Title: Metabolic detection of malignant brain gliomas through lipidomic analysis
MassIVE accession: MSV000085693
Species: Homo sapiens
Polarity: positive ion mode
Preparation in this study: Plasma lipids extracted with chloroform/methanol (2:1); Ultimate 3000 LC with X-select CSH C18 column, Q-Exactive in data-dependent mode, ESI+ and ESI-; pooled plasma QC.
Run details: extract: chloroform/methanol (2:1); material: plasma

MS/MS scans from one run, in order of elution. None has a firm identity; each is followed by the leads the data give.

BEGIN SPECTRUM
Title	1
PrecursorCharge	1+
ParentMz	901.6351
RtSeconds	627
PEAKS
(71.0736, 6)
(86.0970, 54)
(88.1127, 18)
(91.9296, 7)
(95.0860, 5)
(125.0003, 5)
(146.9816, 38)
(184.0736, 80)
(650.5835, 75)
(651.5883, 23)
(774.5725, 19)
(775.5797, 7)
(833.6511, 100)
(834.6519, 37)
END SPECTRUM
Small ions: 95.0860 C7H11+, 88.1127 C5H14N+, 86.0970 C5H12N+. No formula scored well. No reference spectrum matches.

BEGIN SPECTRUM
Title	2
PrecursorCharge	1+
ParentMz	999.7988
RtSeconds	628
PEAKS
(79.0549, 40) C6H7+
(81.0706, 100) C6H9+
(91.0547, 29) C7H7+
(93.0705, 43) C7H9+
(95.0860, 82) C7H11+
(107.0859, 36) C8H11+
(109.1015, 40) C8H13+
(119.0857, 29) C9H11+
(121.1017, 26) C9H13+
(133.1015, 23) C10H13+
(135.1172, 24) C10H15+
(184.0741, 24)
(653.4744, 23) C39H66NaO6+
(669.4730, 25)
END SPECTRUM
Tentative composition C63H108NaO7+. Estimated probability 0.74.

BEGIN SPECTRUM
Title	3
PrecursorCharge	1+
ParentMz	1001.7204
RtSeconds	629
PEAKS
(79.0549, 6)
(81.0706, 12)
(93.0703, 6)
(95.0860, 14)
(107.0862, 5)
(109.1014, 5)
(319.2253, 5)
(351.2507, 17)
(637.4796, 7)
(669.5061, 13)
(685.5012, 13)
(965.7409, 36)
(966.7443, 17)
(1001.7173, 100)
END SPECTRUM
Small ions: 109.1014 C8H13+, 107.0862 C8H11+, 95.0860 C7H11+, 93.0703 C7H9+, 81.0706 C6H9+, 79.0549 C6H7+. No formula scored well. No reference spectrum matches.

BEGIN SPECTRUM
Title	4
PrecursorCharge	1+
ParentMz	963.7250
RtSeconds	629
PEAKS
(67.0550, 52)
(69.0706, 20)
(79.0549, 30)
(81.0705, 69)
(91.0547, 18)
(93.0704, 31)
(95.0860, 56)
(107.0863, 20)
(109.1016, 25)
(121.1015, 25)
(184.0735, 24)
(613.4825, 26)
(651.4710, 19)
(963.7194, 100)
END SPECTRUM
Small ions: 121.1015 C9H13+, 109.1016 C8H13+, 107.0863 C8H11+, 95.0860 C7H11+, 93.0704 C7H9+, 91.0547 C7H7+, 81.0705 C6H9+, 79.0549 C6H7+, 69.0706 C5H9+, 67.0550 C5H7+. Often a marker: 91.0547 (benzyl or tropylium); isomers are possible. No formula scored well. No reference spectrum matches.

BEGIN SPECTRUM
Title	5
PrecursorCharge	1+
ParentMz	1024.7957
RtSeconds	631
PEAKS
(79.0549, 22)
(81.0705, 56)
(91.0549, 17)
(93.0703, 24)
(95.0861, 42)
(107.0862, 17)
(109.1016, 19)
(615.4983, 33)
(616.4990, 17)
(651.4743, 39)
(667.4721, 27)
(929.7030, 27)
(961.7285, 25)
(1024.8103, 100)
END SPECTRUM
Small ions: 109.1016 C8H13+, 107.0862 C8H11+, 95.0861 C7H11+, 93.0703 C7H9+, 91.0549 C7H7+, 81.0705 C6H9+, 79.0549 C6H7+. Often a marker: 91.0549 (benzyl or tropylium); isomers are possible. No formula scored well. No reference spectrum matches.

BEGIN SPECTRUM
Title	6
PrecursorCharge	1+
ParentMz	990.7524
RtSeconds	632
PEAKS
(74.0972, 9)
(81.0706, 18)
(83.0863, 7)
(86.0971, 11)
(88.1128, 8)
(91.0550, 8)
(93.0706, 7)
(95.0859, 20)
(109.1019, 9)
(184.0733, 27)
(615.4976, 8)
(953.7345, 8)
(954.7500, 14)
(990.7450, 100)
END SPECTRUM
Small ions: 109.1019 C8H13+, 95.0859 C7H11+, 93.0706 C7H9+, 91.0550 C7H7+, 88.1128 C5H14N+, 86.0971 C5H12N+, 83.0863 C6H11+, 81.0706 C6H9+, 74.0972 C4H12N+. Often a marker: 91.0550 (benzyl or tropylium); isomers are possible. No formula scored well. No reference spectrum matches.

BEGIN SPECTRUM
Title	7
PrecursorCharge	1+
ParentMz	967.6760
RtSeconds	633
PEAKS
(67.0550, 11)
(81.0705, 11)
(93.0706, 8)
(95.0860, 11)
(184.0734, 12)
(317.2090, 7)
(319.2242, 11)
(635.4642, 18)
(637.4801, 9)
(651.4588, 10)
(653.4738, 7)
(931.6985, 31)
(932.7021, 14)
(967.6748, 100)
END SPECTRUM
Small ions: 95.0860 C7H11+, 93.0706 C7H9+, 81.0705 C6H9+, 67.0550 C5H7+. No formula scored well. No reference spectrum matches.

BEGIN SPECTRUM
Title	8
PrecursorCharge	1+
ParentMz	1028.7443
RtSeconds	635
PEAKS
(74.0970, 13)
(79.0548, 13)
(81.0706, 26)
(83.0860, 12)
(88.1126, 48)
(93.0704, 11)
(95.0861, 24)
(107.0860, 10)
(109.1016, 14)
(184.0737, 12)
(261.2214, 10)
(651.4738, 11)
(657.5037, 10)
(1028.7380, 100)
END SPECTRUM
Small ions: 109.1016 C8H13+, 107.0860 C8H11+, 95.0861 C7H11+, 93.0704 C7H9+, 88.1126 C5H14N+, 83.0860 C6H11+, 81.0706 C6H9+, 79.0548 C6H7+, 74.0970 C4H12N+. No formula scored well. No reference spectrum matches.

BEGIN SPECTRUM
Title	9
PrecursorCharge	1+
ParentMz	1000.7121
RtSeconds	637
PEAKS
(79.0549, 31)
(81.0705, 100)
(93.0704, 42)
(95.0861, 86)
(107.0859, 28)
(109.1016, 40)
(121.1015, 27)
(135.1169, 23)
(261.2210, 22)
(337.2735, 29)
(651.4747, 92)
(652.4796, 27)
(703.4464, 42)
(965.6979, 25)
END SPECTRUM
Small ions: 135.1169 C10H15+, 121.1015 C9H13+, 109.1016 C8H13+, 107.0859 C8H11+, 95.0861 C7H11+, 93.0704 C7H9+, 81.0705 C6H9+, 79.0549 C6H7+. No formula scored well. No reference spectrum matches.

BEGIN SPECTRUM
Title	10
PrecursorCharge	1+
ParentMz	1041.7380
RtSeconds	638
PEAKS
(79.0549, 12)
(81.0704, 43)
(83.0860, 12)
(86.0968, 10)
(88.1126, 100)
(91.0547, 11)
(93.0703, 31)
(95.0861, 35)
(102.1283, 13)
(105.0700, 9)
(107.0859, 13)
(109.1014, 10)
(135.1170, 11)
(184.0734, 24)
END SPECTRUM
Small ions: 135.1170 C10H15+, 109.1014 C8H13+, 107.0859 C8H11+, 105.0700 C8H9+, 102.1283 C6H16N+, 95.0861 C7H11+, 93.0703 C7H9+, 91.0547 C7H7+, 88.1126 C5H14N+, 86.0968 C5H12N+, 83.0860 C6H11+, 81.0704 C6H9+, 79.0549 C6H7+. No formula scored well. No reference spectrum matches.

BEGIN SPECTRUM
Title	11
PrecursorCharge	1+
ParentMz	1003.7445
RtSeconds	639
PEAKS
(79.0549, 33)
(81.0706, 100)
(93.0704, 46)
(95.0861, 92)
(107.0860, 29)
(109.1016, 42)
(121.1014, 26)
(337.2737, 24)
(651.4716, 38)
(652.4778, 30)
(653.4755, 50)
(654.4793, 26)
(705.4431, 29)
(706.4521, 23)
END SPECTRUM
Small ions: 121.1014 C9H13+, 109.1016 C8H13+, 107.0860 C8H11+, 95.0861 C7H11+, 93.0704 C7H9+, 81.0706 C6H9+, 79.0549 C6H7+. No formula scored well. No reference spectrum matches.

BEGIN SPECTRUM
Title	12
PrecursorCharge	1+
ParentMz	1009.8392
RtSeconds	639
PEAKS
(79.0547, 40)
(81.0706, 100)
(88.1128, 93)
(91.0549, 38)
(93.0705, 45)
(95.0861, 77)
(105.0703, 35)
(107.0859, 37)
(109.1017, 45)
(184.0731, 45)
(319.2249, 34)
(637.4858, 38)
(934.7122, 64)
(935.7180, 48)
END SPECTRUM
Small ions: 109.1017 C8H13+, 107.0859 C8H11+, 105.0703 C8H9+, 95.0861 C7H11+, 93.0705 C7H9+, 91.0549 C7H7+, 88.1128 C5H14N+, 81.0706 C6H9+, 79.0547 C6H7+. Often a marker: 91.0549 (benzyl or tropylium); isomers are possible. No formula scored well. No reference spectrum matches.

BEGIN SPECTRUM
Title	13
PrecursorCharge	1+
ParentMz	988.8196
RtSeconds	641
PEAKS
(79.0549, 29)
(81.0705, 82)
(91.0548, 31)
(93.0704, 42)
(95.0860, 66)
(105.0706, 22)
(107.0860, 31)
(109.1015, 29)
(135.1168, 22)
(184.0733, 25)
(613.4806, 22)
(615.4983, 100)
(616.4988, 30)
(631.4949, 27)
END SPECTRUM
Small ions: 135.1168 C10H15+, 109.1015 C8H13+, 107.0860 C8H11+, 105.0706 C8H9+, 95.0860 C7H11+, 93.0704 C7H9+, 91.0548 C7H7+, 81.0705 C6H9+, 79.0549 C6H7+. Often a marker: 91.0548 (benzyl or tropylium); isomers are possible. No formula scored well. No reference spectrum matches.

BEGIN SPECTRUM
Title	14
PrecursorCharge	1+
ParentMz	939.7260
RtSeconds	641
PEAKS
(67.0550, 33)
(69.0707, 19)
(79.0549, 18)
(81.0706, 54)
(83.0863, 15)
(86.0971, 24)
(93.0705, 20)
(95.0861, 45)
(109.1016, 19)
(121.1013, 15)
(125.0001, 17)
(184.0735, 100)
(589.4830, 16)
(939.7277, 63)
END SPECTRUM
Small ions: 121.1013 C9H13+, 109.1016 C8H13+, 95.0861 C7H11+, 93.0705 C7H9+, 86.0971 C5H12N+, 83.0863 C6H11+, 81.0706 C6H9+, 79.0549 C6H7+, 69.0707 C5H9+, 67.0550 C5H7+. No formula scored well. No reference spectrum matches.

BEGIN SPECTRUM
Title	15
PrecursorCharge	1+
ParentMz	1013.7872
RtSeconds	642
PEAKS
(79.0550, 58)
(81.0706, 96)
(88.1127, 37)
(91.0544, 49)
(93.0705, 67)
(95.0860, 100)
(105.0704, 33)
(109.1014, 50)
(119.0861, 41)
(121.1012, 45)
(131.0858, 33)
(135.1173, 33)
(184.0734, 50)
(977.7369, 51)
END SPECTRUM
Small ions: 135.1173 C10H15+, 131.0858 C10H11+, 121.1012 C9H13+, 119.0861 C9H11+, 109.1014 C8H13+, 105.0704 C8H9+, 95.0860 C7H11+, 93.0705 C7H9+, 91.0544 C7H7+, 88.1127 C5H14N+, 81.0706 C6H9+, 79.0550 C6H7+. Often a marker: 91.0544 (benzyl or tropylium); isomers are possible. No formula scored well. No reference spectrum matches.

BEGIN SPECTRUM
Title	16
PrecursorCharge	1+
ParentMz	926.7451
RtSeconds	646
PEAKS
(67.0550, 76) C5H7+
(69.0706, 24) C5H9+
(79.0549, 45) C6H7+
(81.0705, 100) C6H9+
(91.0548, 34) C7H7+
(93.0705, 55) C7H9+
(95.0861, 82) C7H11+
(105.0704, 26) C8H9+
(107.0859, 36) C8H11+
(109.1015, 35) C8H13+
(121.1014, 34) C9H13+
(147.1169, 27) C11H15+
(613.4825, 76) C39H65O5+
(615.4980, 35) C39H67O5+
END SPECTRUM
Tentative composition C57H100NO8+.

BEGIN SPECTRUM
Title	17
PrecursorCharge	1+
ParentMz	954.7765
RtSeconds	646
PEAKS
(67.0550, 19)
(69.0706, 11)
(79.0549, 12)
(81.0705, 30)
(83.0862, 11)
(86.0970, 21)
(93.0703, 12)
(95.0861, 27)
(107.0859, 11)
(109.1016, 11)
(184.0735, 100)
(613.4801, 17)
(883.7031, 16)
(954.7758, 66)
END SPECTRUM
Small ions: 109.1016 C8H13+, 107.0859 C8H11+, 95.0861 C7H11+, 93.0703 C7H9+, 86.0970 C5H12N+, 83.0862 C6H11+, 81.0705 C6H9+, 79.0549 C6H7+, 69.0706 C5H9+, 67.0550 C5H7+. No formula scored well. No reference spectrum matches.

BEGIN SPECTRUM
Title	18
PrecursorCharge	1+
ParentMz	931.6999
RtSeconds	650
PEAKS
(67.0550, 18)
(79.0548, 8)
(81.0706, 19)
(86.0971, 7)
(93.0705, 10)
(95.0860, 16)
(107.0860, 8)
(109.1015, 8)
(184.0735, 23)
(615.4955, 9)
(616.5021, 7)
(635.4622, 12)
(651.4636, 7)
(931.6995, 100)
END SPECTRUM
Small ions: 109.1015 C8H13+, 107.0860 C8H11+, 95.0860 C7H11+, 93.0705 C7H9+, 86.0971 C5H12N+, 81.0706 C6H9+, 79.0548 C6H7+, 67.0550 C5H7+. No formula scored well. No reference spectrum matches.

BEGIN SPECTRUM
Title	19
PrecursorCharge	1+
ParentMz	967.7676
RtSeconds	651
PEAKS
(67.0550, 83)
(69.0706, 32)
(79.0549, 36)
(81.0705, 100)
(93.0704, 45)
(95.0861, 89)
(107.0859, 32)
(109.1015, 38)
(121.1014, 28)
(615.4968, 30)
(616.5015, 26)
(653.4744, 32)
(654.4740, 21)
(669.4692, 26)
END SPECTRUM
Small ions: 121.1014 C9H13+, 109.1015 C8H13+, 107.0859 C8H11+, 95.0861 C7H11+, 93.0704 C7H9+, 81.0705 C6H9+, 79.0549 C6H7+, 69.0706 C5H9+, 67.0550 C5H7+. No formula scored well. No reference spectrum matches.

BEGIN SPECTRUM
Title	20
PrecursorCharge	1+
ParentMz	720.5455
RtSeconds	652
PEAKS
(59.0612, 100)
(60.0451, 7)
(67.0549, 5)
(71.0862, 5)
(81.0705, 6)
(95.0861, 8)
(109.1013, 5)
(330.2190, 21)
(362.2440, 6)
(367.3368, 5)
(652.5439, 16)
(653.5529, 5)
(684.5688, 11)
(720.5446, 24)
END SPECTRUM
Neutral losses: HCl to 684.5688. Small ions: 109.1013 C8H13+, 95.0861 C7H11+, 81.0705 C6H9+, 67.0549 C5H7+, 60.0451 C2H6NO+, 59.0612 C2H7N2+. No formula scored well. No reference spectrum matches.

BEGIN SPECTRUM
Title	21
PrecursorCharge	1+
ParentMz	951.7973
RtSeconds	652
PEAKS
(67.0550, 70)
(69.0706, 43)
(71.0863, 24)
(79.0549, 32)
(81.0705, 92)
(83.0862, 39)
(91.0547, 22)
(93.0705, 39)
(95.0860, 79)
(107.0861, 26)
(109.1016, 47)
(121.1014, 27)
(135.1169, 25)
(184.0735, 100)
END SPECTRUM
Small ions: 135.1169 C10H15+, 121.1014 C9H13+, 109.1016 C8H13+, 107.0861 C8H11+, 95.0860 C7H11+, 93.0705 C7H9+, 91.0547 C7H7+, 83.0862 C6H11+, 81.0705 C6H9+, 79.0549 C6H7+, 71.0863 C5H11+, 69.0706 C5H9+, 67.0550 C5H7+. Often a marker: 91.0547 (benzyl or tropylium); isomers are possible. No formula scored well. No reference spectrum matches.

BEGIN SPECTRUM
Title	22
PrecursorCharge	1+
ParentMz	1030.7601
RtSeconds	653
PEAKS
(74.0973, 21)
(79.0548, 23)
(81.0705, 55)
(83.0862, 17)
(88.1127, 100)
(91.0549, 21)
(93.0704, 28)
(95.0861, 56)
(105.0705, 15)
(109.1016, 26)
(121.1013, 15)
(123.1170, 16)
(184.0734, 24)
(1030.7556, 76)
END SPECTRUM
Small ions: 123.1170 C9H15+, 121.1013 C9H13+, 109.1016 C8H13+, 105.0705 C8H9+, 95.0861 C7H11+, 93.0704 C7H9+, 91.0549 C7H7+, 88.1127 C5H14N+, 83.0862 C6H11+, 81.0705 C6H9+, 79.0548 C6H7+, 74.0973 C4H12N+. Often a marker: 91.0549 (benzyl or tropylium); isomers are possible. No formula scored well. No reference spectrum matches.

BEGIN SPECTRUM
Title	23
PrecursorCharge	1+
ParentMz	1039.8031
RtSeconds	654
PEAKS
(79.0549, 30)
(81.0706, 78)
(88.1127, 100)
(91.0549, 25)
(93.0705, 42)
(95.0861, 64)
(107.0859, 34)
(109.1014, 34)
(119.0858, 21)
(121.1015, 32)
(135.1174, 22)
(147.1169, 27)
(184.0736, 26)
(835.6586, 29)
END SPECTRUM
Small ions: 147.1169 C11H15+, 135.1174 C10H15+, 121.1015 C9H13+, 119.0858 C9H11+, 109.1014 C8H13+, 107.0859 C8H11+, 95.0861 C7H11+, 93.0705 C7H9+, 91.0549 C7H7+, 88.1127 C5H14N+, 81.0706 C6H9+, 79.0549 C6H7+. Often a marker: 91.0549 (benzyl or tropylium); isomers are possible. No formula scored well. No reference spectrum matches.

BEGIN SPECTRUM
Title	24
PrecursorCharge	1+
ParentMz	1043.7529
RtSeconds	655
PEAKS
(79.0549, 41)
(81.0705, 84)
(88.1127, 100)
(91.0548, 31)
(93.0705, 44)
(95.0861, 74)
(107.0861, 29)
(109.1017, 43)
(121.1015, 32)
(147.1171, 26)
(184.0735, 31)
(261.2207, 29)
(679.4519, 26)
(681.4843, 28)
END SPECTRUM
Small ions: 147.1171 C11H15+, 121.1015 C9H13+, 109.1017 C8H13+, 107.0861 C8H11+, 95.0861 C7H11+, 93.0705 C7H9+, 91.0548 C7H7+, 88.1127 C5H14N+, 81.0705 C6H9+, 79.0549 C6H7+. Often a marker: 91.0548 (benzyl or tropylium); isomers are possible. No formula scored well. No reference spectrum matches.

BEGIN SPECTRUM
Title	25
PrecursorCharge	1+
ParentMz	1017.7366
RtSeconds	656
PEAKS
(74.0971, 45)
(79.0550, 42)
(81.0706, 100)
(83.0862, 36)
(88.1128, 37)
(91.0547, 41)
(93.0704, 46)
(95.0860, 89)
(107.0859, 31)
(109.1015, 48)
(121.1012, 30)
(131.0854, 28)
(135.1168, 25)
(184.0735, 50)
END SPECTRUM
Small ions: 135.1168 C10H15+, 131.0854 C10H11+, 121.1012 C9H13+, 109.1015 C8H13+, 107.0859 C8H11+, 95.0860 C7H11+, 93.0704 C7H9+, 91.0547 C7H7+, 88.1128 C5H14N+, 83.0862 C6H11+, 81.0706 C6H9+, 79.0550 C6H7+, 74.0971 C4H12N+. Often a marker: 91.0547 (benzyl or tropylium); isomers are possible. No formula scored well. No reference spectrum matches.

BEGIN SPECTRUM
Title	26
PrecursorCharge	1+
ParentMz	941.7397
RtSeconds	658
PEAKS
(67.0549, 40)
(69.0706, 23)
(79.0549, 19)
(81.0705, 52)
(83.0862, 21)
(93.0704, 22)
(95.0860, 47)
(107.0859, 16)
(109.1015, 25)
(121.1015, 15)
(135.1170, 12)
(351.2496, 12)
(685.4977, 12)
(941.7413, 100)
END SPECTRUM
Small ions: 135.1170 C10H15+, 121.1015 C9H13+, 109.1015 C8H13+, 107.0859 C8H11+, 95.0860 C7H11+, 93.0704 C7H9+, 83.0862 C6H11+, 81.0705 C6H9+, 79.0549 C6H7+, 69.0706 C5H9+, 67.0549 C5H7+. No formula scored well. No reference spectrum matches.

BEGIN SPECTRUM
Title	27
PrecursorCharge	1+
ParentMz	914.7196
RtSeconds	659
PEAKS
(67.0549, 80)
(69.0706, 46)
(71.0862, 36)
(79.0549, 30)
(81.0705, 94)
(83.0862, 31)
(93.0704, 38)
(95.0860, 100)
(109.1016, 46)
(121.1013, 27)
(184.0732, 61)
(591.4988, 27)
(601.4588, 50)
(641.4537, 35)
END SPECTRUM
Small ions: 121.1013 C9H13+, 109.1016 C8H13+, 95.0860 C7H11+, 93.0704 C7H9+, 83.0862 C6H11+, 81.0705 C6H9+, 79.0549 C6H7+, 71.0862 C5H11+, 69.0706 C5H9+, 67.0549 C5H7+. No formula scored well. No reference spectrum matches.

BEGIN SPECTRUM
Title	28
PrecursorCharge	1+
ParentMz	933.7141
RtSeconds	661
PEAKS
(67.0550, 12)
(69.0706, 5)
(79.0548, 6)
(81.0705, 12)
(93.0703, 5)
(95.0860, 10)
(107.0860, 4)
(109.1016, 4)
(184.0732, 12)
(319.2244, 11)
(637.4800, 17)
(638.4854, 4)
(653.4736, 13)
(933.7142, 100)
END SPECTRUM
Small ions: 109.1016 C8H13+, 107.0860 C8H11+, 95.0860 C7H11+, 93.0703 C7H9+, 81.0705 C6H9+, 79.0548 C6H7+, 69.0706 C5H9+, 67.0550 C5H7+. No formula scored well. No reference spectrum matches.

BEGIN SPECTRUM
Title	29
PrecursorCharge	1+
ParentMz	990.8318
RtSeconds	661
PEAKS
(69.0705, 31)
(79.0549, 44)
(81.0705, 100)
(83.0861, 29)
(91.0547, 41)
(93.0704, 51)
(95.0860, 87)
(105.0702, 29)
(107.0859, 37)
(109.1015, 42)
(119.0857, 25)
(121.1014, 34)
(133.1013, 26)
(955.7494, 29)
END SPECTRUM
Small ions: 133.1013 C10H13+, 121.1014 C9H13+, 119.0857 C9H11+, 109.1015 C8H13+, 107.0859 C8H11+, 105.0702 C8H9+, 95.0860 C7H11+, 93.0704 C7H9+, 91.0547 C7H7+, 83.0861 C6H11+, 81.0705 C6H9+, 79.0549 C6H7+, 69.0705 C5H9+. Often a marker: 91.0547 (benzyl or tropylium); isomers are possible. No formula scored well. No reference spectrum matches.
